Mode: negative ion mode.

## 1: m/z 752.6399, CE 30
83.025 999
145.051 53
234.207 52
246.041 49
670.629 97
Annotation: Tentative composition C45H86NO7-. Another ion of the same compound would help confirm this. Much of the strong signal is not assigned to this ion. tR 1072 s.

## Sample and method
Organism: Caenorhabditis elegans
Mass spectrometer: Thermo Orbitrap ID-X Tribrid
Time: day 1 adult
Method: negative mode lipidomics, C18
Medium: NGM plates with OP50, 51 mM NaCl
Genotype: wild type
Material: whole worms (day 1 adults)
Sample: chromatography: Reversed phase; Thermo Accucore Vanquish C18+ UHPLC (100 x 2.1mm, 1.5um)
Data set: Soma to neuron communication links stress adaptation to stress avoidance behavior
